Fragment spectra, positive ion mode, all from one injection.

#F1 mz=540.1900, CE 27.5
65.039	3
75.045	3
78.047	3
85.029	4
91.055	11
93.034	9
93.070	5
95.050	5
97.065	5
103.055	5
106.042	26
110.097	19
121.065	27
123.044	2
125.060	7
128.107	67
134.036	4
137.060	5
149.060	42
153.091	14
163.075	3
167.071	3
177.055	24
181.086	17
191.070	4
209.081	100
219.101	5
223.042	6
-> Low-mass fragments fit 137.060 C8H9O2+, 128.107 C7H14NO+, 125.060 C7H9O2+, 121.065 C8H9O+, 110.097 C7H12N+, 103.055 C8H7+, 97.065 C6H9O+, 93.034 C6H5O+, 91.055 C7H7+. Formula candidates: C25H34NO10S+ 0.40; C19H35NNaO15+ 0.21.

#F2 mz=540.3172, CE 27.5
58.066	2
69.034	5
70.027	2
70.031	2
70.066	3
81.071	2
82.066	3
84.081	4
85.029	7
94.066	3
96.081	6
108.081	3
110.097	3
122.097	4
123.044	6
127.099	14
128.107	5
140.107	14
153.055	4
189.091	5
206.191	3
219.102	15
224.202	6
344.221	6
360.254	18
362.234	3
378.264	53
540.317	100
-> Losses from the precursor: C6H10O5 to 378.264, C6H12O6 to 360.254. Formula candidates: C28H46NO9+ 0.71. Assuming C28H46NO9+: assigned ions: 378.264 C22H36NO4+, 362.234 C21H32NO4+, 360.254 C22H34NO3+, 224.202 C14H26NO+, 219.102 C13H15O3+, 206.191 C14H24N+, 189.091 C12H13O2+, 153.055 C8H9O3+, 140.107 C8H14NO+, 128.107 C7H14NO+, 123.044 C7H7O2+, 122.097 C8H12N+, 110.097 C7H12N+, 108.081 C7H10N+, 96.081 C6H10N+, 94.066 C6H8N+, 85.029 C4H5O2+, 84.081 C5H10N+, 82.066 C5H8N+, 81.071 C6H9+, 70.066 C4H8N+, 69.034 C4H5O+, 58.066 C3H8N+.

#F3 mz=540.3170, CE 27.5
57.034	2	C3H5O+
58.066	4	C3H8N+
61.029	1	C2H5O2+
69.034	5	C4H5O+
70.066	2	C4H8N+
73.029	1	C3H5O2+
81.034	2	C5H5O+
81.071	2	C6H9+
84.081	7	C5H10N+
85.029	6	C4H5O2+
87.045	1	C4H7O2+
93.070	1	C7H9+
97.029	2	C5H5O2+
110.097	3	C7H12N+
111.105	2
121.102	1	C9H13+
123.044	5	C7H7O2+
124.113	2	C8H14N+
127.039	2	C6H7O3+
128.107	9	C7H14NO+
149.060	6	C9H9O2+
219.102	2	C13H15O3+
222.185	2	C14H24NO+
236.201	2	C15H26NO+
360.253	21	C22H34NO3+
378.264	24	C22H36NO4+
522.307	8	C28H44NO8+
540.317	100	precursor
-> Likely formula C28H45NO9 ([M+H]+, ion C28H46NO9+).

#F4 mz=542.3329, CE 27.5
57.034	2	C3H5O+
58.066	2	C3H8N+
67.055	2	C5H7+
69.034	4	C4H5O+
70.066	3	C4H8N+
74.061	6	C3H8NO+
79.055	2	C6H7+
81.071	2	C6H9+
82.066	2	C5H8N+
84.081	4	C5H10N+
85.029	6	C4H5O2+
96.081	2	C6H10N+
97.029	2	C5H5O2+
123.044	10	C7H7O2+
126.092	3	C7H12NO+
128.107	2	C7H14NO+
144.102	3	C7H14NO2+
238.217	3	C15H28NO+
296.064	2
318.243	3	C20H32NO2+
344.258	5	C22H34NO2+
348.253	4	C21H34NO3+
362.269	14	C22H36NO3+
380.280	18	C22H38NO4+
480.295	4	C26H42NO7+
506.308	2
524.323	9	C28H46NO8+
542.332	100	precursor
-> Likely formula C28H47NO9 ([M+H]+, ion C28H48NO9+).

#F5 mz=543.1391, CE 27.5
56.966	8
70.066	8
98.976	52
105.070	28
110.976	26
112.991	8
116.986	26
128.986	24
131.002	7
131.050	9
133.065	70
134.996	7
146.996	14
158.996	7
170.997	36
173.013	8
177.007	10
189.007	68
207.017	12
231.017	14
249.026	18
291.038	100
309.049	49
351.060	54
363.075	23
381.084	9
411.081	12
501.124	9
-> Losses from the precursor: C6H12O6 to 363.075. Low-mass fragments fit 105.070 C8H9+.

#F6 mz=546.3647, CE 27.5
57.034	5	C3H5O+
67.055	5	C5H7+
69.034	6	C4H5O+
69.071	3	C5H9+
71.050	4	C4H7O+
72.082	7	C4H10N+
79.055	7	C6H7+
81.034	2	C5H5O+
81.071	6	C6H9+
85.029	10	C4H5O2+
91.055	5	C7H7+
93.070	5	C7H9+
95.086	4	C7H11+
97.029	4	C5H5O2+
97.065	5	C6H9O+
98.097	16	C6H12N+
99.081	3	C6H11O+
105.070	4	C8H9+
107.086	2	C8H11+
119.086	3	C9H11+
127.039	3	C6H7O3+
131.086	2	C10H11+
142.123	9	C8H16NO+
348.290	2	C22H38NO2+
366.301	9	C22H40NO3+
384.311	22	C22H42NO4+
528.353	6	C28H50NO8+
546.364	100	precursor
-> Tentative composition C28H52NO9+.

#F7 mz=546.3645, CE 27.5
57.034	5	C3H5O+
67.055	4	C5H7+
69.034	7	C4H5O+
69.071	3	C5H9+
70.066	2	C4H8N+
71.050	4	C4H7O+
72.082	6	C4H10N+
79.055	5	C6H7+
81.034	3	C5H5O+
81.071	6	C6H9+
85.029	10	C4H5O2+
91.055	5	C7H7+
93.070	4	C7H9+
95.086	4	C7H11+
97.029	4	C5H5O2+
97.065	4	C6H9O+
98.097	16	C6H12N+
99.081	3	C6H11O+
105.070	4	C8H9+
107.086	2	C8H11+
119.086	2	C9H11+
127.039	2	C6H7O3+
131.086	2	C10H11+
142.123	8	C8H16NO+
366.300	6	C22H40NO3+
384.311	25	C22H42NO4+
528.353	2	C28H50NO8+
546.363	100	precursor
-> Tentative composition C28H52NO9+.

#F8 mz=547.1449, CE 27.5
121.029	49	C7H5O2+
203.034	29	C11H7O4+
295.060	97	C17H11O5+
307.060	55	C18H11O5+
308.068	28	C18H12O5+•
321.076	75	C19H13O5+
325.070	77	C18H13O6+
333.076	34	C20H13O5+
335.091	26	C20H15O5+
337.070	35	C19H13O6+
349.070	69	C20H13O6+
351.086	46	C20H15O6+
361.070	34
379.081	100	C21H15O7+
391.081	31
397.092	41	C21H17O8+
403.081	30	C23H15O7+
409.092	40	C22H17O8+
427.103	28	C22H19O9+
433.092	35	C24H17O8+
451.102	49	C24H19O9+
457.113	37	C23H21O10+
469.113	77	C24H21O10+
481.113	41	C25H21O10+
499.123	34	C25H23O11+
511.123	46	C26H23O11+
529.134	39	C26H25O12+
547.144	42	precursor
-> Likely Isoschaftoside, O=c1cc(-c2ccc(O)cc2)oc2c(C3OC(CO)C(O)C(O)C3O)c(O)c(C3OCC(O)C(O)C3O)c(O)c12 or a close isomer (C26H28O14, [M+H-H2O]+). Class: Flavonoids.
Structure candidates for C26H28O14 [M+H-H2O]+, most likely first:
  Schaftoside, O=c1cc(-c2ccc(O)cc2)oc2c(C3OCC(O)C(O)C3O)c(O)c(C3OC(CO)C(O)C(O)C3O)c(O)c12, p=30%
  Isoschaftoside, O=c1cc(-c2ccc(O)cc2)oc2c(C3OC(CO)C(O)C(O)C3O)c(O)c(C3OCC(O)C(O)C3O)c(O)c12, p=23%
  Apigenin 6-C-glucoside 8-C-arabinoside, O=c1cc(-c2ccc(O)cc2)oc2c(C3OC(CO)C(O)C3O)c(O)c(C3OC(CO)C(O)C(O)C3O)c(O)c12, p=8%
  O=c1cc(-c2ccc(O)cc2)oc2c(C3OC(CO)C(O)C(O)C3O)c(O)c(C3OC(CO)C(O)C3O)c(O)c12, p=3%
  other, p=36%

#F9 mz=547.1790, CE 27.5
121.028	1
170.034	1
185.042	4	C6H10NaO5+
187.037	18	C9H8NaO3+
188.044	4	C9H9NaO3+•
295.059	1	C17H11O5+
307.060	1
321.076	1
325.071	1
349.072	1
350.097	5	C15H19NaO8+•
351.103	1
379.082	1
385.126	6	C19H22NaO7+
391.082	1
409.091	1	C22H17O8+
427.102	1	C22H19O9+
481.114	1
511.124	2
529.135	1
547.179	100	precursor
-> Tentatively COc1cc(C(O)C(CO)Oc2ccc(C=CCO)cc2OC2OC(CO)C(O)C(O)C2O)ccc1O or a related isomer (C25H32O12, [M+Na]+).
Structure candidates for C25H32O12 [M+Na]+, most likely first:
  COc1cc(C(O)C(CO)Oc2ccc(C=CCO)cc2OC2OC(CO)C(O)C(O)C2O)ccc1O, p=17%
  COc1cc(C(O)C(O)COc2ccc(C=COC3OC(CO)C(O)C(O)C3O)cc2OC)ccc1O, p=7%
  other, p=76%

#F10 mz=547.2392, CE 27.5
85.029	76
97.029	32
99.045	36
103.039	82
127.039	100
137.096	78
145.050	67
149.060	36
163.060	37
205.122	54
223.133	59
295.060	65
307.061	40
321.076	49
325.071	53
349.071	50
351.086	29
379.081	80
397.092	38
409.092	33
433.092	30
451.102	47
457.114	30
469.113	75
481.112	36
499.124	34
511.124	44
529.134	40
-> Tentative composition C25H39O13+. Some main peaks are unassigned, so the spectrum may be mixed.

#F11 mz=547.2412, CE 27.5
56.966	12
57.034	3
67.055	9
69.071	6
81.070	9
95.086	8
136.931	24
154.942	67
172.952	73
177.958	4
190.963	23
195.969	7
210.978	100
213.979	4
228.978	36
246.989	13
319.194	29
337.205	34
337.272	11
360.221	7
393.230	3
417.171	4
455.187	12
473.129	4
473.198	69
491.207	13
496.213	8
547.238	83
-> Low-mass fragments fit 95.086 C7H11+, 81.070 C6H9+.

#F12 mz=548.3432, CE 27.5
55.055	11	C4H7+
67.055	27	C5H7+
69.071	10	C5H9+
79.055	40	C6H7+
81.071	29	C6H9+
91.055	37	C7H7+
93.070	53	C7H9+
95.050	9	C6H7O+
95.086	21	C7H11+
105.070	46	C8H9+
107.086	26	C8H11+
117.070	10	C9H9+
119.086	33	C9H11+
121.101	21	C9H13+
129.070	9	C10H9+
131.086	16	C10H11+
133.101	32	C10H13+
135.117	20	C10H15+
145.101	12	C11H13+
147.117	28	C11H15+
149.133	13	C11H17+
159.117	14	C12H15+
161.133	19	C12H17+
171.117	10	C13H15+
175.148	10	C13H19+
241.196	22	C18H25+
259.206	66	C18H27O+
351.253	100	C21H35O4+
-> A weak lead: MGMG 18:3;O, C27H46O10, [M+NH4]+.

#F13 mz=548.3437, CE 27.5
55.055	16	C4H7+
57.034	16	C3H5O+
67.055	39	C5H7+
69.071	14	C5H9+
79.055	37	C6H7+
81.071	43	C6H9+
83.086	11	C6H11+
91.055	34	C7H7+
93.070	52	C7H9+
95.086	35	C7H11+
105.070	33	C8H9+
107.086	31	C8H11+
109.102	17	C8H13+
119.086	28	C9H11+
121.102	29	C9H13+
131.086	17	C10H11+
133.101	28	C10H13+
135.117	24	C10H15+
145.101	17	C11H13+
147.117	25	C11H15+
149.133	17	C11H17+
159.117	16	C12H15+
161.133	14	C12H17+
187.148	10	C14H19+
241.196	16	C18H25+
259.206	42	C18H27O+
277.217	32	C18H29O2+
351.253	100	C21H35O4+
-> A weak lead: MGMG 18:3;O, C27H46O10, [M+NH4]+.

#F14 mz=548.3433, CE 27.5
55.055	16	C4H7+
67.055	35	C5H7+
69.071	20	C5H9+
79.055	28	C6H7+
81.071	40	C6H9+
83.086	13	C6H11+
91.055	29	C7H7+
93.070	34	C7H9+
95.086	25	C7H11+
97.065	15	C6H9O+
105.070	24	C8H9+
107.086	22	C8H11+
109.102	14	C8H13+
119.086	26	C9H11+
121.101	20	C9H13+
131.086	10	C10H11+
133.101	20	C10H13+
135.117	17	C10H15+
145.101	9	C11H13+
147.117	23	C11H15+
159.117	11	C12H15+
161.133	13	C12H17+
229.143	14	C12H21O4+
241.195	11	C18H25+
259.206	32	C18H27O+
277.216	39	C18H29O2+
351.253	100	C21H35O4+
369.263	10	C21H37O5+
-> A weak lead: MGMG 18:3;O, C27H46O10, [M+NH4]+.

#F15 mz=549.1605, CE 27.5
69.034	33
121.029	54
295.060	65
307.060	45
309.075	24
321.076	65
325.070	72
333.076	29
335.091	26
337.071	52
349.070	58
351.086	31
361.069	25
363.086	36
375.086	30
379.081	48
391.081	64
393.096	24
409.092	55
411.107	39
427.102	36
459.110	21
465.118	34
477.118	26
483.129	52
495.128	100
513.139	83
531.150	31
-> Losses from the precursor: H2O to 531.150, 2 H2O to 513.139, 3 H2O to 495.128.

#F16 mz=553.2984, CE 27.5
101.992	1
185.042	3	C6H10NaO5+
201.038	1	C6H10NaO6+
259.079	1	C9H16NaO7+
275.074	1	C9H16NaO8+
301.091	1	C11H18NaO8+
331.099	4
345.116	1	C13H22NaO9+
359.397	1
373.147	1	C15H26NaO9+
391.245	1	C21H36NaO5+
398.680	1
415.194	1	C18H32NaO9+
483.221	1	C22H36NaO10+
521.933	1
535.291	1
553.298	100	precursor
-> Tentative composition C27H46NaO10+.

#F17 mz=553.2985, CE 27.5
203.053	1	C6H12NaO6+
259.080	1	C9H16NaO7+
391.246	1	C21H36NaO5+
553.298	100	precursor
-> Tentative composition C27H46NaO10+.

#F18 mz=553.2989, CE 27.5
185.042	1	C6H10NaO5+
203.053	1	C6H12NaO6+
259.079	1	C9H16NaO7+
391.247	1	C21H36NaO5+
553.298	100	precursor
-> Tentative composition C27H46NaO10+.

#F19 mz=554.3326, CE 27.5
55.055	1
56.050	1
57.034	2	C3H5O+
67.055	2	C5H7+
69.034	6	C4H5O+
72.082	7	C4H10N+
79.055	2	C6H7+
81.034	4	C5H5O+
81.071	2	C6H9+
85.029	7	C4H5O2+
97.029	3	C5H5O2+
97.065	3	C6H9O+
98.097	18	C6H12N+
99.081	2	C6H11O+
107.050	3	C7H7O+
109.029	2	C6H5O2+
121.065	2	C8H9O+
123.044	40	C7H7O2+
135.044	5	C8H7O2+
142.123	16	C8H16NO+
147.044	3	C9H7O2+
149.060	12	C9H9O2+
161.060	3	C10H9O2+
163.075	5	C10H11O2+
175.075	3	C11H11O2+
217.122	4	C14H17O2+
392.279	19	C23H38NO4+
554.332	100	precursor
-> Tentative composition C29H48NO9+.

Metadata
Species named by the depositors: Pinellia ternata
Mass spectrometer: Q Exactive
Title: Reference metabolome of Pinellia ternata, several tissues, redundant spectra removed
